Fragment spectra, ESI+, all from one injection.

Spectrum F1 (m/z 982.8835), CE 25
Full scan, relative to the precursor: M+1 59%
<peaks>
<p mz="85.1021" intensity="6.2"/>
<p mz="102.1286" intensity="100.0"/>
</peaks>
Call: Tentative composition C63H116NO6+. Confidence 0.68. tR 16.5 min.
Peak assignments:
- 85.1021 C6H13+

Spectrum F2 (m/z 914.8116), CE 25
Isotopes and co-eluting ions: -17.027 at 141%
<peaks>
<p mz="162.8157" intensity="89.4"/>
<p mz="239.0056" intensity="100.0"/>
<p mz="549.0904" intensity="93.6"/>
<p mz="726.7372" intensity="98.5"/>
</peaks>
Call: The ion is C58H106NO6+. What was isolated is the M+2 isotope of that ion. tR 16.5 min.

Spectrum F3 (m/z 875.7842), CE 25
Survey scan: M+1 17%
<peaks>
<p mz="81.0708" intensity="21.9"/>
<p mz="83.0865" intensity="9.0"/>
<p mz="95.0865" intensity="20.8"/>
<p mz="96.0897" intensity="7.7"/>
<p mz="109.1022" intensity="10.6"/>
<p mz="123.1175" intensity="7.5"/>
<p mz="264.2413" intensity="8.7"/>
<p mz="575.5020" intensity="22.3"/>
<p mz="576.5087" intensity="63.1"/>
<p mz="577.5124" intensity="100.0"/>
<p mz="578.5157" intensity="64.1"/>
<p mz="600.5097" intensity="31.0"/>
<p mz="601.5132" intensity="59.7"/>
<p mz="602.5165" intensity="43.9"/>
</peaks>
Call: Tentative composition C54H103N2O6+. Confidence 0.55. tR 16.5 min.
Possible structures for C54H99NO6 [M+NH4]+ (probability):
- CCCCCC=CCC=CCCCCCCCC(=O)OC(COC(=O)CCCCCCCC=CCCCCCCCN)COC(=O)CCCCCCCCCCCCCCC (in silico) 7%
- CCCCCC=CCC=CCCCCCCCC(=O)OCC(COC(=O)CCCCCCCC=CCCCCCCCN)OC(=O)CCCCCCCCCCCCCCC (in silico) 4%
- something else 89%
Peak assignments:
- 601.5132 C38H67NO4+•
- 577.5124 C36H67NO4+•
- 575.5020 C32H67N2O6+
- 123.1175 C9H15+
- 109.1022 C8H13+
- 95.0865 C7H11+
- 83.0865 C6H11+
- 81.0708 C6H9+

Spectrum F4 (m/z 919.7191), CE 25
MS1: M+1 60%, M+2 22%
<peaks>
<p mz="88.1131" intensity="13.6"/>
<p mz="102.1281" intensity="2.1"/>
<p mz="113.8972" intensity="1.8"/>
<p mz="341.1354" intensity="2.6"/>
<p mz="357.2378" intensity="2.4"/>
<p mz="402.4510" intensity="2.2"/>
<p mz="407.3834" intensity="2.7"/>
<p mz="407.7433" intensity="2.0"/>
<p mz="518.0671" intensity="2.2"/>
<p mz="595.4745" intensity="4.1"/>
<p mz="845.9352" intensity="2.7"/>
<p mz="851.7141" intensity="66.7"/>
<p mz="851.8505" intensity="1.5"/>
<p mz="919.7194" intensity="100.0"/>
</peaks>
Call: The ion is C57H100KO6+. Another ion of the same compound would help confirm this. tR 16.5 min.

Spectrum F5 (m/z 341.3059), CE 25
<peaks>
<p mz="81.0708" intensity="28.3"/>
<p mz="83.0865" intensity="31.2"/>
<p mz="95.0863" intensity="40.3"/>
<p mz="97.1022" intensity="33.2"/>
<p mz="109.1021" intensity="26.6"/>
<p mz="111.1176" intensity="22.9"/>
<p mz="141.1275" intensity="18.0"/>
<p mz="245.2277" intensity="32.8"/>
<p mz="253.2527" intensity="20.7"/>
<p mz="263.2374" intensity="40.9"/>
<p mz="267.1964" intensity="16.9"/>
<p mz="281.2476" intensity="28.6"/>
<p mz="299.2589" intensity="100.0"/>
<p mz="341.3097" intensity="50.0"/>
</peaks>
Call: The ion is C21H41O3+. May be an in-source fragment. Confidence 0.99. tR 16.5 min.
Peak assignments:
- 341.3097 precursor
- 245.2277 C18H29+ loss of C3H12O3
- 111.1176 C8H15+
- 109.1021 C8H13+
- 97.1022 C7H13+
- 95.0863 C7H11+
- 83.0865 C6H11+
- 81.0708 C6H9+

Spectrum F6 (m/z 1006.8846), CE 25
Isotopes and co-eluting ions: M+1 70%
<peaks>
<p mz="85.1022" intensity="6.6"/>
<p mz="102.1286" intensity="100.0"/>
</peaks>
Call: Tentative composition C65H116NO6+. Class: Glycerolipids. Confidence 0.76. tR 16.5 min.
Peak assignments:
- 85.1022 C6H13+

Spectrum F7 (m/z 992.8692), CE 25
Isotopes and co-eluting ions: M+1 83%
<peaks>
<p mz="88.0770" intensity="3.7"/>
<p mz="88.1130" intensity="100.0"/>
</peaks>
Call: Tentative composition C62H115NNaO6+. Another ion of the same compound would help confirm this. Confidence 0.71. tR 16.5 min.
Peak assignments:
- 88.1130 C5H14N+

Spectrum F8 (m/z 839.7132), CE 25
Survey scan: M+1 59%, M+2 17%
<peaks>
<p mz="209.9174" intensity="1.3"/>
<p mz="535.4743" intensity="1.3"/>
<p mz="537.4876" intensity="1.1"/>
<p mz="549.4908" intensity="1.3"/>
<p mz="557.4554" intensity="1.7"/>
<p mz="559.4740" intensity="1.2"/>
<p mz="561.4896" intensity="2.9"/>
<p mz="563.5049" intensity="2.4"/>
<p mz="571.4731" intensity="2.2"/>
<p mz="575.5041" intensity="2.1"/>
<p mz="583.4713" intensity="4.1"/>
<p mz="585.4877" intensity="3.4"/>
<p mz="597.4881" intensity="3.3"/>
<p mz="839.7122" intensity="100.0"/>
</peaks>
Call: The ion is C52H96NaO6+. Class: Glycerolipids. Confidence 0.97. tR 16.6 min.
Peak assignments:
- 839.7122 precursor
- 597.4881 C37H66NaO4+
- 575.5041 C35H68NaO4+
- 571.4731 C35H64NaO4+
- 563.5049 C34H68NaO4+
- 561.4896 C34H66NaO4+
- 559.4740 C34H64NaO4+
- 537.4876 C32H66NaO4+
- 535.4743 C32H64NaO4+

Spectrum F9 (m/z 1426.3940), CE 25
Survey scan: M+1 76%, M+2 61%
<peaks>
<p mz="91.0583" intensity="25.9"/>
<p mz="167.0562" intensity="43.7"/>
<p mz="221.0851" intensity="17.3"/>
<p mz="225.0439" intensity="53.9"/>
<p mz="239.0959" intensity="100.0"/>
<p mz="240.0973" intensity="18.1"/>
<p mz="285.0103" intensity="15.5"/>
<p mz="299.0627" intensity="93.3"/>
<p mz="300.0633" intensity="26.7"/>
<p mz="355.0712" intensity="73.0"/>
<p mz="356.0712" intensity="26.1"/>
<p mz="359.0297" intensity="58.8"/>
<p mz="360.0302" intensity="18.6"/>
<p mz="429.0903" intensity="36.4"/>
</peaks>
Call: Reads as siloxane background ion. Confidence 0.95. tR 16.6 min.

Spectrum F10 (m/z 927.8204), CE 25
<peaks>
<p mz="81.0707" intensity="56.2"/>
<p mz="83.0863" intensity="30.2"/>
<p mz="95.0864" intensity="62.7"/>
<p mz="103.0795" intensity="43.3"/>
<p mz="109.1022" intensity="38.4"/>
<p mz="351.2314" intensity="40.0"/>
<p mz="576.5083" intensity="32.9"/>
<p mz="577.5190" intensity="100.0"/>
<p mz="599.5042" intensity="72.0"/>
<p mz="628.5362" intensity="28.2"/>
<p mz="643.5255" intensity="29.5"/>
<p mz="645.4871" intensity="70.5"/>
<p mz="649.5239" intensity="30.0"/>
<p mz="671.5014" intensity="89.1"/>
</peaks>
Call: Tentative composition C58H107N2O6+. Another ion of the same compound would help confirm this. Confidence 0.87. The spectrum may be mixed. tR 16.6 min.
Peak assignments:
- 645.4871 C38H65N2O6+
- 628.5362 C40H70NO4+
- 599.5042 C34H67N2O6+
- 577.5190 C32H69N2O6+
- 351.2314 C19H31N2O4+
- 109.1022 C8H13+
- 95.0864 C7H11+
- 83.0863 C6H11+
- 81.0707 C6H9+

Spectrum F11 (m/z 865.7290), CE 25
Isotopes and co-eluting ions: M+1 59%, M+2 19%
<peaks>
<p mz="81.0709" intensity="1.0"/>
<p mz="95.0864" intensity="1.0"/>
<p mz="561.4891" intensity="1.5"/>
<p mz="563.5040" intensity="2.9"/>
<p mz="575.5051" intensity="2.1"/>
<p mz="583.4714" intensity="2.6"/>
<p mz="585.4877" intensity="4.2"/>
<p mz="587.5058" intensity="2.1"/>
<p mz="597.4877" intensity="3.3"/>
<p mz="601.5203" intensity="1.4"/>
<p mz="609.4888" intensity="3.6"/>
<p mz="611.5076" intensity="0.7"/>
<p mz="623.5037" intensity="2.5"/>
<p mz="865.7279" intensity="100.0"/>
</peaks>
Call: The ion is C54H98NaO6+. Class: Glycerolipids. Confidence 0.97. tR 16.6 min.
Peak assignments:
- 865.7279 precursor
- 623.5037 C39H68NaO4+
- 609.4888 C38H66NaO4+
- 601.5203 C37H70NaO4+
- 587.5058 C36H68NaO4+
- 575.5051 C35H68NaO4+
- 563.5040 C34H68NaO4+
- 561.4891 C34H66NaO4+
- 95.0864 C7H11+
- 81.0709 C6H9+

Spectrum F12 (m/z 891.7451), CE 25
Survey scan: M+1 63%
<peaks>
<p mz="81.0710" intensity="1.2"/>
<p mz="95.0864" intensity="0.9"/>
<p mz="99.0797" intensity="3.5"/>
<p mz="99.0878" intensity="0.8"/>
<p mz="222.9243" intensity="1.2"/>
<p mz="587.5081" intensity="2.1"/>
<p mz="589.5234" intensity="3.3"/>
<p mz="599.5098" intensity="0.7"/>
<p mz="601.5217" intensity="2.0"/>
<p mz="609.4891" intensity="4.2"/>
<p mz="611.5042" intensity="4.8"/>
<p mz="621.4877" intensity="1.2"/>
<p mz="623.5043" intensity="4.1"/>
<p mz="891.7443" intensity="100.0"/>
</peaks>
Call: Tentative composition C56H100NaO6+. tR 16.7 min.
Peak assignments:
- 891.7443 precursor
- 623.5043 C39H68NaO4+
- 611.5042 C38H68NaO4+
- 609.4891 C38H66NaO4+
- 599.5098 C39H67O4+
- 95.0864 C7H11+
- 81.0710 C6H9+

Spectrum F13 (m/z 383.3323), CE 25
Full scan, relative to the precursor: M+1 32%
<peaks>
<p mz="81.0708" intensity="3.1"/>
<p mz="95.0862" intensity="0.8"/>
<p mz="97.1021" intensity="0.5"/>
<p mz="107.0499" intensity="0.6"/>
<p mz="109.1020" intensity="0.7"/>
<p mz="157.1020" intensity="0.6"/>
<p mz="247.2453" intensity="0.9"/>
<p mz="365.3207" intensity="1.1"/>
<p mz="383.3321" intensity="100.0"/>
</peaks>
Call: Tentatively 3,5-cholestadien-7-one, CC(C)CCCC(C)C1CCC2C3C(=O)C=C4C=CCCC4(C)C3CCC12C (C27H42O, [M+H]+). Class: Steroids and steroid derivatives. Confidence 0.51. tR 16.7 min.
Possible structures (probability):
- 3,5-cholestadien-7-one, CC(C)CCCC(C)C1CCC2C3C(=O)C=C4C=CCCC4(C)C3CCC12C as [M+H]+ 51%
- CC(C)CCCC(C)C1CCC2C3=CC=C4CC(=O)CCC4(C)C3CCC21C as [M+H]+ 13%
- 7-Oxocholesterol, CC(C)CCCC(C)C1CCC2C3C(=O)C=C4CC(O)CCC4(C)C3CCC12C as [M+H-H2O]+ 4%
- CC(C)CCCC(C)C1CCC2C3C(C=O)=C4C=CCCC4(C)C3CCC12C as [M+H]+ 4%
- something else 28%
Peak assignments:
- 383.3321 precursor
- 157.1020 C12H13+
- 109.1020 C8H13+
- 107.0499 C7H7O+
- 97.1021 C7H13+
- 95.0862 C7H11+
- 81.0708 C6H9+

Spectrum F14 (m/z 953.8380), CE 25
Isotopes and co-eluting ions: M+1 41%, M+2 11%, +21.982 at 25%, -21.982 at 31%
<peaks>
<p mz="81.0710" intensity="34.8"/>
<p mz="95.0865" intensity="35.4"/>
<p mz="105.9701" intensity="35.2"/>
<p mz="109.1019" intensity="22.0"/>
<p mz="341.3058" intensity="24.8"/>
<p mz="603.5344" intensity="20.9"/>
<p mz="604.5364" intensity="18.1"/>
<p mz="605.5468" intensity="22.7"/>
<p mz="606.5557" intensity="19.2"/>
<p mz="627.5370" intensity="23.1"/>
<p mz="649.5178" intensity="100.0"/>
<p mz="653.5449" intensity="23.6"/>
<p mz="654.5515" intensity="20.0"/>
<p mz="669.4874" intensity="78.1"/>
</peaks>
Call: The ion is C61H110NO6+. What was isolated is the M+1 isotope of that ion. tR 16.7 min.

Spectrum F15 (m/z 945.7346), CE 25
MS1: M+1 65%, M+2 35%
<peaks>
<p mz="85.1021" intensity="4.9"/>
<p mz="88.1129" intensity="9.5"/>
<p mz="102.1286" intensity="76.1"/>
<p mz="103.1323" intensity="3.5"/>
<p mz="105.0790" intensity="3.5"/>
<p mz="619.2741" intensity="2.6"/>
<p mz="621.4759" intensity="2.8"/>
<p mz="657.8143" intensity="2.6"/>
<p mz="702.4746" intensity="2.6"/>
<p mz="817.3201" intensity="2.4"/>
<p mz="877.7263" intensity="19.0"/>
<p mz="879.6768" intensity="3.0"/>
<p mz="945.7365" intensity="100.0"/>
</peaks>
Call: Tentative composition C59H102KO6+. Another ion of the same compound would help confirm this. tR 16.7 min.

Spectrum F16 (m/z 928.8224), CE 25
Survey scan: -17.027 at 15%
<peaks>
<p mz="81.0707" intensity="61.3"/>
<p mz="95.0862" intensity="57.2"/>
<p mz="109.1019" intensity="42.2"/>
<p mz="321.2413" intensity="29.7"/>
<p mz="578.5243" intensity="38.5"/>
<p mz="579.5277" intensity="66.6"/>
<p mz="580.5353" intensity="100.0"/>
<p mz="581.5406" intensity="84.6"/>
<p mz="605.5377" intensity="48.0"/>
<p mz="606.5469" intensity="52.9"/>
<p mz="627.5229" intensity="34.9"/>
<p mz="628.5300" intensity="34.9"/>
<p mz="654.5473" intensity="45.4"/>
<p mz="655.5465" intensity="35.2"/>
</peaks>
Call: Low-mass fragments fit 109.1019 C8H13+, 95.0862 C7H11+, 81.0707 C6H9+. tR 16.7 min.

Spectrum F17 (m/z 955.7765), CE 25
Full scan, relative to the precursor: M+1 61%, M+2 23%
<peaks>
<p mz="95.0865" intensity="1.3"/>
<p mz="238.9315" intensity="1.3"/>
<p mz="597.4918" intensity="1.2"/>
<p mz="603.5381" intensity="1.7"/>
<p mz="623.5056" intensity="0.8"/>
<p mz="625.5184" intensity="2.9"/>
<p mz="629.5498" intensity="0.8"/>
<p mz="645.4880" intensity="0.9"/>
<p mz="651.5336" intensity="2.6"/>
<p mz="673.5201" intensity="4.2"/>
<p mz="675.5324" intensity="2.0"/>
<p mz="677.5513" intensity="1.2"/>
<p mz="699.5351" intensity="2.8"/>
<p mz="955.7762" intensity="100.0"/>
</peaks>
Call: C61H104NaO6+; most likely C61H104O6 as [M+Na]+. No structure assigned. tR 16.7 min.

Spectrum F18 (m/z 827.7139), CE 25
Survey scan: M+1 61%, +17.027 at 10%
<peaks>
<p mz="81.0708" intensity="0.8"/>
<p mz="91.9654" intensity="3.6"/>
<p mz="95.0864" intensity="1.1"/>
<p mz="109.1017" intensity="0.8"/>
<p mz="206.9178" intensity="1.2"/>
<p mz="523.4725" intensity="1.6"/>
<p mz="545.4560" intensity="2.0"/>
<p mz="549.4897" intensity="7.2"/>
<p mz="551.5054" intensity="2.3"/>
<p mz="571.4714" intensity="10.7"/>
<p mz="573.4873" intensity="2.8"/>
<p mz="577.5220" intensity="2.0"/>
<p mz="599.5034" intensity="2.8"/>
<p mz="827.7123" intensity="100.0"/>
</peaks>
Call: The ion is C51H96NaO6+. tR 16.7 min.

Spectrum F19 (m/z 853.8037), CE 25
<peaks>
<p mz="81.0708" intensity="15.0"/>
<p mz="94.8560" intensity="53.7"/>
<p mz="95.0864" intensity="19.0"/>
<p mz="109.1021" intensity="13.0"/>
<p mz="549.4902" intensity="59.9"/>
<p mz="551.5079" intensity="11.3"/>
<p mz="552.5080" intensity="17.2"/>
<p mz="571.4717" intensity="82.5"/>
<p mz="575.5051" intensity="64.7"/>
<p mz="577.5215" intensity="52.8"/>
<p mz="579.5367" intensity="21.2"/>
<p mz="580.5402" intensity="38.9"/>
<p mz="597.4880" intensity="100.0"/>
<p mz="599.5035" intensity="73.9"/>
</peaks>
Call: Low-mass fragments fit 109.1021 C8H13+, 95.0864 C7H11+, 81.0708 C6H9+. The spectrum may be mixed. tR 16.7 min.

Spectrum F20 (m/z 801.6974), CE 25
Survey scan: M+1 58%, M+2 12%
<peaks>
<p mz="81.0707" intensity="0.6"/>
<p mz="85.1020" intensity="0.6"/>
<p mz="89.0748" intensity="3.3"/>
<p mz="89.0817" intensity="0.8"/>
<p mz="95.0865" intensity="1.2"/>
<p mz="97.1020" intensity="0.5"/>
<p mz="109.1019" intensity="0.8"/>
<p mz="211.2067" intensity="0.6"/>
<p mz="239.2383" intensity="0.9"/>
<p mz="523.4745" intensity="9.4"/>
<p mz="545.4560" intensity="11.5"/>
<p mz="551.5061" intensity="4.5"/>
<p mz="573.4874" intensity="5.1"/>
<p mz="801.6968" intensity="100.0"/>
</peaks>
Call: The ion is C49H94NaO6+. tR 16.7 min.

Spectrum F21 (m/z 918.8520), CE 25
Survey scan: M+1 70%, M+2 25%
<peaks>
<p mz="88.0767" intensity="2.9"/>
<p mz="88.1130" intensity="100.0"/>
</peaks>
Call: Tentative composition C58H112NO6+. Class: Glycerolipids. This scan alone may not settle the call. Confidence 0.89. tR 16.7 min.

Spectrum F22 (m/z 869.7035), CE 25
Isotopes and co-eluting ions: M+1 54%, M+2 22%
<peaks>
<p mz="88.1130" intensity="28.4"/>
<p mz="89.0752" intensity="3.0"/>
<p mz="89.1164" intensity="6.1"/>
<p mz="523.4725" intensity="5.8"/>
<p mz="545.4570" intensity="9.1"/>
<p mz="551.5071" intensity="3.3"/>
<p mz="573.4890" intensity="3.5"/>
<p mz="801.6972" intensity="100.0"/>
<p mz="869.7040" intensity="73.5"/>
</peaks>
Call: The ion is C53H98KO6+. Another ion of the same compound would help confirm this. tR 16.7 min.

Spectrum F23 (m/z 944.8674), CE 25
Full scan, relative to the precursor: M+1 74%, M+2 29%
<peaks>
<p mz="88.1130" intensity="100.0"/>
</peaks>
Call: Tentative composition C60H114NO6+. Confidence 0.82. tR 16.8 min.

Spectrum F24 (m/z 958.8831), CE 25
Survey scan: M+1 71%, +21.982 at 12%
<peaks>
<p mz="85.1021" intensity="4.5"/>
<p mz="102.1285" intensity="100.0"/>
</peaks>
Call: Tentative composition C61H116NO6+. Confidence 0.78. tR 16.8 min.
Peak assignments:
- 85.1021 C6H13+

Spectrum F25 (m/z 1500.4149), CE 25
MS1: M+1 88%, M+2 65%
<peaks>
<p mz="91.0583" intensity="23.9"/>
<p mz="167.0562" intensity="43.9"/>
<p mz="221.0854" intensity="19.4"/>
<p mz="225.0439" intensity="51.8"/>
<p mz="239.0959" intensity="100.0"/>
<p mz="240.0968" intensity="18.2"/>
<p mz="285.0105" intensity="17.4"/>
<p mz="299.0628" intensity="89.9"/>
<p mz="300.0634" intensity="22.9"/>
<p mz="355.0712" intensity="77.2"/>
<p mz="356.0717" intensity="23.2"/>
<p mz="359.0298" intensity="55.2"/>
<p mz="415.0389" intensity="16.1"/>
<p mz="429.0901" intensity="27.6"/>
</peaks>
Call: Reads as siloxane background ion. Confidence 0.95. tR 16.8 min.

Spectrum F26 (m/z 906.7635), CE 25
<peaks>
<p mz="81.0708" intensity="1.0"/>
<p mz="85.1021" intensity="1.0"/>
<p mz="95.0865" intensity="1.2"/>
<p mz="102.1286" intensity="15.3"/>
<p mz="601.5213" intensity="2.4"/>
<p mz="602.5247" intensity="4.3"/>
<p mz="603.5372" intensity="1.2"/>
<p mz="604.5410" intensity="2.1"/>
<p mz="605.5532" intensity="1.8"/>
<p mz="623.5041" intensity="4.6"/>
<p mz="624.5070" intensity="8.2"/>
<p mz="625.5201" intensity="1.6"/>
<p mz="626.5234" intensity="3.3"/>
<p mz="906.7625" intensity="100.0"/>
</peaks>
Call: The ion is C57H102NaO6+. What was isolated is the M+1 isotope of that ion. The spectrum may be mixed. tR 16.8 min.

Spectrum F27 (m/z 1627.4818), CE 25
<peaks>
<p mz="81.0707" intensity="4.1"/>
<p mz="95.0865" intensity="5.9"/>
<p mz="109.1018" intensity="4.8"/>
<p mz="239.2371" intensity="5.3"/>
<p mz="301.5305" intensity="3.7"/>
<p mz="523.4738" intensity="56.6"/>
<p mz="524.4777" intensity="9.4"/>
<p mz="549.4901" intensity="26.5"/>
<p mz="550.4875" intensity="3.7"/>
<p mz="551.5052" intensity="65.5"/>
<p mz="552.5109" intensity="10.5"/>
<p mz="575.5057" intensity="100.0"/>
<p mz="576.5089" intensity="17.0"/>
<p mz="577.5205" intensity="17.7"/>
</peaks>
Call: The ion is C102H196NO12+. Another ion of the same compound would help confirm this. Some main peaks are unassigned, so the spectrum may be mixed. tR 16.8 min.

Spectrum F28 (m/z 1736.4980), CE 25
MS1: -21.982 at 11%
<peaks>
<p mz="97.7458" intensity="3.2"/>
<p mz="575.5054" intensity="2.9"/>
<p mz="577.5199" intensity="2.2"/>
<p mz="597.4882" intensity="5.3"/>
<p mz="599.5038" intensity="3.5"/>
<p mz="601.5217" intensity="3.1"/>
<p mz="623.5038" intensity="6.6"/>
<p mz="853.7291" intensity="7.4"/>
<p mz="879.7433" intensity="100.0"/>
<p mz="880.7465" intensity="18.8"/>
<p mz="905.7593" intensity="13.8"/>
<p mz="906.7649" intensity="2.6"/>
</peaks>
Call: The ion is C110H200NaO12+. Another ion of the same compound would help confirm this. Some main peaks are unassigned, so the spectrum may be mixed. tR 16.8 min.

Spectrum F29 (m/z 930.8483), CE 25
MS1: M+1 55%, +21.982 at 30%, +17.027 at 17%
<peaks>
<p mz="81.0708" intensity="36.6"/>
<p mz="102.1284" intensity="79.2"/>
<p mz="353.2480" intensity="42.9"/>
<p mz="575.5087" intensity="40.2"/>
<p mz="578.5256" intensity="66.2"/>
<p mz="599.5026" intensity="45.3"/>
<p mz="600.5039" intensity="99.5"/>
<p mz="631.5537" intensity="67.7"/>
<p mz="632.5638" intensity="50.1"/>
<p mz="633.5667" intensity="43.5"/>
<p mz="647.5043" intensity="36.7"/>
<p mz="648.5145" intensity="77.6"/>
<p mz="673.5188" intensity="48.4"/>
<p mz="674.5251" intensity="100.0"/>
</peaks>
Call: The ion is C59H112NO6+. This scan alone may not settle the call. tR 16.8 min.

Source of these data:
Organism or sample type: Mus musculus
MS platform: Thermo Q Exactive Plus Orbitrap
Method: positive mode, reversed phase C18
Time: 16 weeks
Material: liver
Genotype: LBP overexpression knock-in (LBP KI/KI)
Treatment: normal diet
This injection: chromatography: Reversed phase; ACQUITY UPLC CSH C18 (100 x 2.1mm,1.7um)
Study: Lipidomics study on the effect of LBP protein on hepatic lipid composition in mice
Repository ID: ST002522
